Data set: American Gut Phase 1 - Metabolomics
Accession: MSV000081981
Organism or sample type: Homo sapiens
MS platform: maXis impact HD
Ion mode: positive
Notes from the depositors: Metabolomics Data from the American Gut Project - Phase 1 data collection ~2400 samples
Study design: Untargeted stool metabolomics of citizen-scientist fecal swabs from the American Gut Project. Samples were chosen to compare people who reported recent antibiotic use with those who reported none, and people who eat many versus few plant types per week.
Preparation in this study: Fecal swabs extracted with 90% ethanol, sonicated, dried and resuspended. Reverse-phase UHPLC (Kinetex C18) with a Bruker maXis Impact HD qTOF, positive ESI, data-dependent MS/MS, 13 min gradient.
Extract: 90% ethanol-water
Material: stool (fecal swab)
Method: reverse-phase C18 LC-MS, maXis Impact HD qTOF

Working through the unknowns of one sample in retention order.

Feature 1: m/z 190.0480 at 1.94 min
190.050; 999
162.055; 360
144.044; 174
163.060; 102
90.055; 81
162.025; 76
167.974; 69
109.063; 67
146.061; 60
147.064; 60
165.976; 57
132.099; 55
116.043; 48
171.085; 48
No formula scored well. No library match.

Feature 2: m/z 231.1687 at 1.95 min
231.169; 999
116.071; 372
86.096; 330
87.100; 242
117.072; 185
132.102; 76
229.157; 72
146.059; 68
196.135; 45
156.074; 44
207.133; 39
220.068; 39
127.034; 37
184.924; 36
Ion C11H23N2O3+, likely [M+H]+ of C11H22N2O3; structure open.

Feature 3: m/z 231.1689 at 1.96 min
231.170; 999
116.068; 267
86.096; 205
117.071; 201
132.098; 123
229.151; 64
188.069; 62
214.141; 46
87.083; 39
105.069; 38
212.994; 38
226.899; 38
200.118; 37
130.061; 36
Ion C11H23N2O3+, likely [M+H]+ of C11H22N2O3; structure open.

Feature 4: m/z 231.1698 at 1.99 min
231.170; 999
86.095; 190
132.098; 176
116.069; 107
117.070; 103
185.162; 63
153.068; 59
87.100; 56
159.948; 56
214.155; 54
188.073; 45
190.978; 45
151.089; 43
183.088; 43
Ion C11H23N2O3+, likely [M+H]+ of C11H22N2O3; structure open.

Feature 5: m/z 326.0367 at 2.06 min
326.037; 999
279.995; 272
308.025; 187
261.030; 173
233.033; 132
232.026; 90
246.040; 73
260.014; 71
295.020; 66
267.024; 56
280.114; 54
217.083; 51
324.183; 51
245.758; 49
Best ion formula, uncertain: C11H12N5O3S2+.

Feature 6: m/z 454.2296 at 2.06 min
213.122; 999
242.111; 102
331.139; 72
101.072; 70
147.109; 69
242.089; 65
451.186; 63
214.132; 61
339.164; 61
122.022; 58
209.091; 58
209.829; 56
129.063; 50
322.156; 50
Ion C20H32N5O7+, likely [M+H]+ of C20H31N5O7; structure open. This scan alone may not settle the call.
Peaks: 122.022 C6H4NO2+ | 209.091 C10H13N2O3+ | 213.122 C10H17N2O3+ | 214.132 C13H16N3+ | 242.089 C13H12N3O2+ | 242.111 C10H16N3O4+ | 322.156 C12H24N3O7+ | 339.164 C15H23N4O5+
Chance of each structure for C20H31N5O7 [M+H]+: 16% CC(=O)NC(C)C(=O)NC(CCC(N)=O)C(=O)N1CCCC1C(=O)N1CCCC1C(=O)O (in silico) | 84% something else

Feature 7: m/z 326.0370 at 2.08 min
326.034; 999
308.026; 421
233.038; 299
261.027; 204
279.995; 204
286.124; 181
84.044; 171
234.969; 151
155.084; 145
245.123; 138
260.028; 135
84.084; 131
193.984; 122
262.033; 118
Best ion formula, uncertain: C11H12N5O3S2+. This scan alone may not settle the call.

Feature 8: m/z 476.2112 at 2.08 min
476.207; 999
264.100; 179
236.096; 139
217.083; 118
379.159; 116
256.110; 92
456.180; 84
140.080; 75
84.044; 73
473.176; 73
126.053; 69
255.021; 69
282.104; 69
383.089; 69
Ion C20H31N5NaO7+, likely [M+Na]+ of C20H31N5O7; structure open. Another ion of the same compound would help confirm this.
Peaks: 84.044 C4H6NO+ | 140.080 C6H10N3O+ | 264.100 C17H14NO2+ | 379.159 C17H23N4O6+ (loss of C3H8NNaO) | 476.207 C20H31N5NaO7+ (precursor)

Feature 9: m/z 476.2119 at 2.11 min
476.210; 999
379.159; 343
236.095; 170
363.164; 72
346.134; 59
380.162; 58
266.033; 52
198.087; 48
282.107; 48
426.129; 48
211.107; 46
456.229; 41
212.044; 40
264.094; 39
Ion C20H31N5NaO7+, likely [M+Na]+ of C20H31N5O7; structure open. Another ion of the same compound would help confirm this.
Peaks: 198.087 C11H13NNaO+ | 363.164 C17H23N4O5+ | 379.159 C17H23N4O6+ (loss of C3H8NNaO) | 476.210 C20H31N5NaO7+ (precursor)

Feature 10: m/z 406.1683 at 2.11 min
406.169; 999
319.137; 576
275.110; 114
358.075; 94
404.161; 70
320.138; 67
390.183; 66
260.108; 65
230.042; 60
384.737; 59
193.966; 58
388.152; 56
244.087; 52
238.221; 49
Precursor loses C6H10O4 to 260.108. No formula scored well. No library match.

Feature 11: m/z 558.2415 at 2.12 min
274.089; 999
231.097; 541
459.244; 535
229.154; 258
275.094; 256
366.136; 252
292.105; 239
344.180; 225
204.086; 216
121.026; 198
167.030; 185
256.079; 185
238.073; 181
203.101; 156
No formula scored well. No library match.

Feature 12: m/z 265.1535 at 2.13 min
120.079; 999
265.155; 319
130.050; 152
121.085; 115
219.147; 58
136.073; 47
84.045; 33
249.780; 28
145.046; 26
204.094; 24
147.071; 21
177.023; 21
Tentatively Phenylalanylvaline, CC(C)C(NC(=O)C(N)Cc1ccccc1)C(=O)O or a related isomer (C14H20N2O3, [M+H]+). Likely class: Carboxylic acids and derivatives.
Peaks: 120.079 C8H10N+ | 130.050 C5H8NO3+ | 136.073 C8H10NO+ | 219.147 C13H19N2O+ (loss of CH2O2) | 265.155 C14H21N2O3+ (precursor)
Chance of each structure for C14H20N2O3 [M+H]+: 60% Phenylalanylvaline, CC(C)C(NC(=O)C(N)Cc1ccccc1)C(=O)O | 40% something else

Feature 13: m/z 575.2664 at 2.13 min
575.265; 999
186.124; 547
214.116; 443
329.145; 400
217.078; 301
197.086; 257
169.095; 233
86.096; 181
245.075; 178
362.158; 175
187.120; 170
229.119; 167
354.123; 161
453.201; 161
Fragments with one fitting formula: 86.096 C5H12N+. No formula scored well. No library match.

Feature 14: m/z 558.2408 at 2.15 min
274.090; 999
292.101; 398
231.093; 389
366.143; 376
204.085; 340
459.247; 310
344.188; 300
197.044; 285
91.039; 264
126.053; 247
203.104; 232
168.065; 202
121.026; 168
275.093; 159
No formula scored well. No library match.

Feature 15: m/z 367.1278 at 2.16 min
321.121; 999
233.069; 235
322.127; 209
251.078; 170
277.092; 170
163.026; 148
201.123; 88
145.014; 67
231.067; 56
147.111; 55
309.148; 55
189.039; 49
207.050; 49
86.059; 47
Ion C18H18F3N2O3+, likely [M+H]+ of C18H17F3N2O3; structure open. This scan alone may not settle the call.
Peaks: 86.059 C4H8NO+ | 147.111 C6H15N2O2+ | 277.092 C15H12F3N2+ (loss of C3H6O3) | 321.121 C17H16F3N2O+ (loss of CH2O2)
Chance of each structure for C18H17F3N2O3 [M+H]+: 25% Ridogrel, O=C(O)CCCCON=C(c1cccnc1)c1cccc(C(F)(F)F)c1 | 75% something else

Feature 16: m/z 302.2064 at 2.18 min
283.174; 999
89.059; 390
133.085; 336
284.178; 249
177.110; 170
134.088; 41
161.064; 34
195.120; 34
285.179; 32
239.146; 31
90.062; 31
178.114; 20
Likely magnesium adduct ion: MgC16H31O2Na+.

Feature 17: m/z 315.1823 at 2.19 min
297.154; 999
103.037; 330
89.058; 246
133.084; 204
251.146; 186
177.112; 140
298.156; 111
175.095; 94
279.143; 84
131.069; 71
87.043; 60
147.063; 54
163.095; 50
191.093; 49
Likely magnesium adduct ion: MgC15H31O3S+.

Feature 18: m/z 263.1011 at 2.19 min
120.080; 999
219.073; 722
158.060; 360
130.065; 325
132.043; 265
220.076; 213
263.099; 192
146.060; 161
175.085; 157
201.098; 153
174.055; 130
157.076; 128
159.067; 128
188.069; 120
Best ion formula, uncertain: C13H15N2O4+. This scan alone may not settle the call.

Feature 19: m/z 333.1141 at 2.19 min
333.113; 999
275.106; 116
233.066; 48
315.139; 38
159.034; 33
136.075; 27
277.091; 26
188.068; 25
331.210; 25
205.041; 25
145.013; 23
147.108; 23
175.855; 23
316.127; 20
Best ion formula, uncertain: C12H22NaO9+. This scan alone may not settle the call.

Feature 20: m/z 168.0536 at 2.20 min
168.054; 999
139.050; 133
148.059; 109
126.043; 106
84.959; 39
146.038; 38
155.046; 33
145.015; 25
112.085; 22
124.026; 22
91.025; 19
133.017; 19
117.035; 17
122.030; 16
Precursor loses C2H2O to 126.043. No formula scored well. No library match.

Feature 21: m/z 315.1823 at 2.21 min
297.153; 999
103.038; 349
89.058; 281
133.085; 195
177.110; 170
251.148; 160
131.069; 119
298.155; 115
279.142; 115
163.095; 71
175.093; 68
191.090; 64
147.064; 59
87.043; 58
Likely magnesium adduct ion: MgC15H31O3S+.

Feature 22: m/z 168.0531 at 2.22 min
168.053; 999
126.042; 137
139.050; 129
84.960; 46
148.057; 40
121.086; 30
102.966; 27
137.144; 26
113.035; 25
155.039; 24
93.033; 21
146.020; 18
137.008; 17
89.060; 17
Precursor loses C2H2O to 126.042. Fragments with one fitting formula: 89.060 C4H9O2+. No formula scored well. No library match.

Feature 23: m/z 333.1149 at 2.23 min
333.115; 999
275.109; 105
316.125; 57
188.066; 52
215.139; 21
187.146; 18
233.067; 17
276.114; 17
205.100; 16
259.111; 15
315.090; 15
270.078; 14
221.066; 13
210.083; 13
Best ion formula, uncertain: C12H22NaO9+. This scan alone may not settle the call.

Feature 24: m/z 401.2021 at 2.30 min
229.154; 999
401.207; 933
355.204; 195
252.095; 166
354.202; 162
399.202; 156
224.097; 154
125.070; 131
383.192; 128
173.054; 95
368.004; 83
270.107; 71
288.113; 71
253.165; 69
Precursor loses H2O to 383.192. Tentative formulas, best first: C17H29N4O7+, score 0.10. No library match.

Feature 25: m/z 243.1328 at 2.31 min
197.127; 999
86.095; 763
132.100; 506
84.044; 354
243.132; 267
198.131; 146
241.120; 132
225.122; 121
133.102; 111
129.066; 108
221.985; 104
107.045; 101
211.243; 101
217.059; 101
Ion C11H19N2O4+, likely [M+H]+ of C11H18N2O4; structure open. Likely class: Carboxylic acids and derivatives. This scan alone may not settle the call.
Peaks: 84.044 C4H6NO+ | 86.095 C5H12N+ | 107.045 C2H7N2O3+ | 132.100 C6H14NO2+ | 197.127 C10H17N2O2+ (loss of CH2O2) | 225.122 C11H17N2O3+ (loss of H2O) | 243.132 C11H19N2O4+ (precursor)

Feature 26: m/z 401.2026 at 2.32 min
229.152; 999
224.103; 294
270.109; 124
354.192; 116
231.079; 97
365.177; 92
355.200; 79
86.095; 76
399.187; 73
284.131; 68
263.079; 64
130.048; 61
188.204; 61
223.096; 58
Fragments with one fitting formula: 86.095 C5H12N+. Tentative formulas, best first: C17H29N4O7+, score 0.19. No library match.

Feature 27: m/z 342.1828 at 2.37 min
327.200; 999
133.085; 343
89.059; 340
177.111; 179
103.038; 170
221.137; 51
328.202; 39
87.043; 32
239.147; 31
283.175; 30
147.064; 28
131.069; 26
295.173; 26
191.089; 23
Likely magnesium adduct ion: MgC18H28N3S+.

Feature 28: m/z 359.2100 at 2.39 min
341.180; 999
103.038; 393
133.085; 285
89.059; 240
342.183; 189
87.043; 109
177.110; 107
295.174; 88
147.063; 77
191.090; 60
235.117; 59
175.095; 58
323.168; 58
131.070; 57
Likely magnesium adduct ion: MgC17H35O4S+.

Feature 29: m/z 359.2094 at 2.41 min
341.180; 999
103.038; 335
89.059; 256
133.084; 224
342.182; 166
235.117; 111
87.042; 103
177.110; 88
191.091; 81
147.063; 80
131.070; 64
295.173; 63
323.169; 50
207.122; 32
Likely magnesium adduct ion: MgC17H35O4S+.
